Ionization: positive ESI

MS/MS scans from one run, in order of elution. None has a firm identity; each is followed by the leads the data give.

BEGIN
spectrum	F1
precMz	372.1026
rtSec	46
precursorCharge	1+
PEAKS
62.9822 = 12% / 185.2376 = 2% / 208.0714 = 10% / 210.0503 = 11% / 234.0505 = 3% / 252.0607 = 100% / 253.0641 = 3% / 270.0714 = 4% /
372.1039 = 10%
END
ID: Neutral losses: C6H10O5 to 210.0503. Candidate ion formulas, none certain: C18H18N3O4S+ 0.09; C14H18N3O9+ 0.08. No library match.

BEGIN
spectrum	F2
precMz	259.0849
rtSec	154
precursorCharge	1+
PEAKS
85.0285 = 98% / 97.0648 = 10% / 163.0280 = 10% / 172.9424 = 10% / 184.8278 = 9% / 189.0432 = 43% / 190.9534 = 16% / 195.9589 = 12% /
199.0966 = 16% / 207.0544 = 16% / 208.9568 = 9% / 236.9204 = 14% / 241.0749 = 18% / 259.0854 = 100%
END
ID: Neutral losses: H2O to 241.0749. Low-mass fragments fit 97.0648 C6H9O+, 85.0285 C4H5O2+. Formula: undetermined. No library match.

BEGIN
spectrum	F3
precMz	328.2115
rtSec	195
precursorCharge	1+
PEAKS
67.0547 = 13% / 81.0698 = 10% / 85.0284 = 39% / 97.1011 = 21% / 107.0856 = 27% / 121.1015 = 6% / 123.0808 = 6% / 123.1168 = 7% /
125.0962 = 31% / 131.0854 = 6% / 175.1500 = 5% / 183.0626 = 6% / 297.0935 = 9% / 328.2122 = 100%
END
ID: Best ion formula, uncertain: C17H30NO5+. Confidence 0.76.
Assigned peaks: 67.0547 C5H7+ | 81.0698 C6H9+ | 85.0284 C4H5O2+ | 97.1011 C7H13+ | 107.0856 C8H11+ | 121.1015 C9H13+ | 123.0808 C8H11O+ | 123.1168 C9H15+ | 125.0962 C8H13O+ | 131.0854 C10H11+ | 328.2122 C17H30NO5+ (precursor)

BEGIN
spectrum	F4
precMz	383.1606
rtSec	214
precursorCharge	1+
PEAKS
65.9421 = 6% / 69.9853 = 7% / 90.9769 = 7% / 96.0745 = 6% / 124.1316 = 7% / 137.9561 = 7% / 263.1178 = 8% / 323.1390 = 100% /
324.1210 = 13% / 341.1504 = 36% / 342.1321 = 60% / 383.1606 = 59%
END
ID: Best ion formula, uncertain: C21H23N2O5+. Confidence 0.73.
Assigned peaks: 263.1178 C17H15N2O+ | 323.1390 C19H19N2O3+ loss of C2H4O2 | 341.1504 C19H21N2O4+ loss of C2H2O | 342.1321 C19H20NO5+ loss of C2H3N | 383.1606 C21H23N2O5+ (precursor)

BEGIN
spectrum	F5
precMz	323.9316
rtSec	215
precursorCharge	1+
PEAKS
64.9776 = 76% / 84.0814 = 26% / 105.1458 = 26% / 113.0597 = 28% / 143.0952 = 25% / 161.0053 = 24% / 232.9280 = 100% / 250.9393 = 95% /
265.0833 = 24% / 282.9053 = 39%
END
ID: Low-mass fragments fit 113.0597 C6H9O2+, 84.0814 C5H10N+. Formula: undetermined. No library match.

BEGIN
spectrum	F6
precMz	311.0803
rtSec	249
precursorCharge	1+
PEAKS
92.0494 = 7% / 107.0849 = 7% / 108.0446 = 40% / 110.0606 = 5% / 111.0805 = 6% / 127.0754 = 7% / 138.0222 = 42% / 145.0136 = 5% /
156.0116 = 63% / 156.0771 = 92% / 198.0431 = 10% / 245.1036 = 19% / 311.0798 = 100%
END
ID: [M+H]+ of C12H14N4O4S, probably Sulfadimethoxine, COc1cc(NS(=O)(=O)c2ccc(N)cc2)nc(OC)n1. Confidence 0.75.
Assigned peaks: 92.0494 C6H6N+ (piece *c1ccc(N)cc1) | 107.0849 C8H11+ | 108.0446 C6H6NO+ | 110.0606 C6H8NO+ | 111.0805 C7H11O+ | 127.0754 C7H11O2+ | 138.0222 C3H8NO3S+ | 156.0116 C6H6NO2S+ (piece *S(=O)(=O)c1ccc(N)cc1) | 156.0771 C6H10N3O2+ (piece *Nc1cc(OC)nc(OC)n1) | 198.0431 C11H6N2O2+• | 245.1036 C12H13N4O2+ loss of H2O2S | 311.0798 C12H15N4O4S+ (precursor)
Ranked candidates for C12H14N4O4S [M+H]+: Sulfadimethoxine, COc1cc(NS(=O)(=O)c2ccc(N)cc2)nc(OC)n1, p=0.75 | sulphamoprine, COc1cc(OC)nc(NS(=O)(=O)c2ccc(N)cc2)n1, p=0.09 | Sulfadoxine, COc1ncnc(NS(=O)(=O)c2ccc(N)cc2)c1OC, p=0.05 | none of these, p=0.11

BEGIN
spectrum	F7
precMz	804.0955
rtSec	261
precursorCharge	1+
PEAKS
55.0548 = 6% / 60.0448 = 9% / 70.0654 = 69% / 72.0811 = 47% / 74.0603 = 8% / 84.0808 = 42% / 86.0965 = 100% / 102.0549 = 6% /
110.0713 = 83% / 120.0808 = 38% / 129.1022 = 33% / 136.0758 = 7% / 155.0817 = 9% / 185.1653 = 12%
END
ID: Low-mass fragments fit 155.0817 C7H11N2O2+, 136.0758 C8H10NO+, 129.1022 C6H13N2O+, 120.0808 C8H10N+, 110.0713 C5H8N3+, 102.0549 C4H8NO2+, 86.0965 C5H12N+, 84.0808 C5H10N+, 74.0603 C3H8NO+, 72.0811 C4H10N+, 70.0654 C4H8N+, 60.0448 C2H6NO+, 55.0548 C4H7+. Formula: undetermined. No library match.

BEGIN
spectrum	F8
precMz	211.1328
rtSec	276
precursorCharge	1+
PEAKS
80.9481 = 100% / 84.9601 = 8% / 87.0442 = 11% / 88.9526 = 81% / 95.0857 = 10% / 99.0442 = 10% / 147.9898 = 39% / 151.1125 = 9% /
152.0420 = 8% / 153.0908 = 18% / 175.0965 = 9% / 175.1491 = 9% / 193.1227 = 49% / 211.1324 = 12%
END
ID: Best ion formula, uncertain: C12H19O3+. Much of the strong signal is not assigned to this ion.

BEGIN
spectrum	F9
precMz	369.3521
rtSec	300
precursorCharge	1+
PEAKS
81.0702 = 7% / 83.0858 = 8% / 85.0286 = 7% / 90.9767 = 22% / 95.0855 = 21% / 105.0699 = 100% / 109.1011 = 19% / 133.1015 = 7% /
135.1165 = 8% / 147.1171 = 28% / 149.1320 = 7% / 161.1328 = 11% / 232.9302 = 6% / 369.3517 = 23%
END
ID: The ion is C27H45+. A better scan would help confirm this. Confidence 0.96.
Assigned peaks: 81.0702 C6H9+ | 83.0858 C6H11+ | 95.0855 C7H11+ | 105.0699 C8H9+ | 109.1011 C8H13+ | 133.1015 C10H13+ | 135.1165 C10H15+ | 147.1171 C11H15+ | 149.1320 C11H17+ | 161.1328 C12H17+ | 369.3517 C27H45+ (precursor)
Ranked candidates: Cholestan-3-One, CC(C)CCCC(C)C1CCC2C3CCC4CC(=O)CCC4(C)C3CCC12C as [M+H-H2O]+, p=0.16 | 5-beta-cholestan-3-beta,6-beta-diol, CC(C)CCCC(C)C1CCC2C3CC(O)C4CC(O)CCC4(C)C3CCC12C as [M+H-2H2O]+, p=0.06 | 5beta-cholestane-3alpha,7alpha-diol, CC(C)CCCC(C)C1CCC2C3C(O)CC4CC(O)CCC4(C)C3CCC12C as [M+H-2H2O]+, p=0.06 | 5alpha-Hydroxycholesterol, CC(C)CCCC(C)C1CCC2C3CCC4(O)CC(O)CCC4(C)C3CCC12C as [M+H-2H2O]+, p=0.05 | CC(C)CCCC(C)C1CCC2C3CCC4CC(O)CC(O)C4(C)C3CCC12C as [M+H-2H2O]+, p=0.05 | none of these, p=0.62

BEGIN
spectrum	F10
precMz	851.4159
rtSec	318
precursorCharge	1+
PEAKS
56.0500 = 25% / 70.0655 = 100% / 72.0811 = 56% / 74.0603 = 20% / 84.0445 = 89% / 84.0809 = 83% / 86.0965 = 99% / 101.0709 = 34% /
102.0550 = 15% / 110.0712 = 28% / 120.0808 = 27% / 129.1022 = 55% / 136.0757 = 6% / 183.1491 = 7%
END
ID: Low-mass fragments fit 136.0757 C8H10NO+, 129.1022 C6H13N2O+, 120.0808 C8H10N+, 110.0712 C5H8N3+, 102.0550 C4H8NO2+, 101.0709 C4H9N2O+, 86.0965 C5H12N+, 84.0809 C5H10N+, 84.0445 C4H6NO+, 74.0603 C3H8NO+, 72.0811 C4H10N+, 70.0655 C4H8N+, 56.0500 C3H6N+. Formula: undetermined. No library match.

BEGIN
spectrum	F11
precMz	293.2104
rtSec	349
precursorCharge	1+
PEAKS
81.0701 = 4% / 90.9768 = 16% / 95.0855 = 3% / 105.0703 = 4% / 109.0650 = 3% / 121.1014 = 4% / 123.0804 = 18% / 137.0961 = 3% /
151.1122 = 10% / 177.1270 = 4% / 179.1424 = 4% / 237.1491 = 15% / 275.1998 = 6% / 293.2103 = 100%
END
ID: Tentatively the lipid FA 18:4;O (C18H28O3, [M+H]+). Confidence 0.57.
Assigned peaks: 81.0701 C6H9+ | 95.0855 C7H11+ | 105.0703 C8H9+ | 109.0650 C7H9O+ | 121.1014 C9H13+ | 123.0804 C8H11O+ | 137.0961 C9H13O+ | 151.1122 C10H15O+ | 177.1270 C12H17O+ | 179.1424 C12H19O+ | 237.1491 C14H21O3+ loss of C4H8 | 275.1998 C18H27O2+ loss of H2O | 293.2103 C18H29O3+ (precursor)

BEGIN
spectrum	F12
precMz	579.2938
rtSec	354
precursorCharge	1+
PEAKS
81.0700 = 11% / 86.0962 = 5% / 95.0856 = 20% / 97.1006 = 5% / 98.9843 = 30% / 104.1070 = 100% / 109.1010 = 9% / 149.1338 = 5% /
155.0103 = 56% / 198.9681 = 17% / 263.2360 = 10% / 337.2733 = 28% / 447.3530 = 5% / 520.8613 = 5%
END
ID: Best ion formula, uncertain: C27H48O11P+. Confidence 0.57.
Assigned peaks: 81.0700 C6H9+ | 95.0856 C7H11+ | 97.1006 C7H13+ | 98.9843 H4O4P+ | 109.1010 C8H13+ | 155.0103 C3H8O5P+ | 263.2360 C18H31O+ | 337.2733 C21H37O3+

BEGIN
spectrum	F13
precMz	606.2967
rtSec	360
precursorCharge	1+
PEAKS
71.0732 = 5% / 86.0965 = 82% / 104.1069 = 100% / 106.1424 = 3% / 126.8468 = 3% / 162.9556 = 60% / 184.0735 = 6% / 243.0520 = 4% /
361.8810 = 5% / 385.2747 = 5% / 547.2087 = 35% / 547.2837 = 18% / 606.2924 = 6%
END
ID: Low-mass fragments fit 104.1069 C5H14NO+, 86.0965 C5H12N+. Formula: undetermined. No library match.

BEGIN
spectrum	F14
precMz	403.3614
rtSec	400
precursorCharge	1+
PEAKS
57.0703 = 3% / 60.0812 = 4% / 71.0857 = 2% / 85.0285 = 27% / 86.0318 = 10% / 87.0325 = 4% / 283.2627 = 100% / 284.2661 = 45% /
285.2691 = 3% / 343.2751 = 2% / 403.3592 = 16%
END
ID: Tentatively 2-hexadecanoyloxyethyl-bis(2-hydroxyethyl)-methylazanium, CCCCCCCCCCCCCCCC(=O)OCC[N+](C)(CCO)CCO or a related isomer (C23H48NO4, [M]+). The selected precursor is its M+1 isotope peak. Confidence 0.59.

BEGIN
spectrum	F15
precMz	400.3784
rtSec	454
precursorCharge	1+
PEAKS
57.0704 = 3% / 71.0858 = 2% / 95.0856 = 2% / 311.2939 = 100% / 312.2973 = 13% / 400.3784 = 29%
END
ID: C24H50NO3+; most likely C24H50NO3 as [M]+. No structure assigned. Confidence 0.82.
Assigned peaks: 311.2939 C20H39O2+ loss of C4H11NO | 400.3784 C24H50NO3+ (precursor)
Ranked candidates for C24H50NO3 [M]+: 2-hydroxyethyl-dimethyl-(2-octadecanoyloxyethyl)azanium, CCCCCCCCCCCCCCCCCC(=O)OCC[N+](C)(C)CCO, p=0.49 | none of these, p=0.51
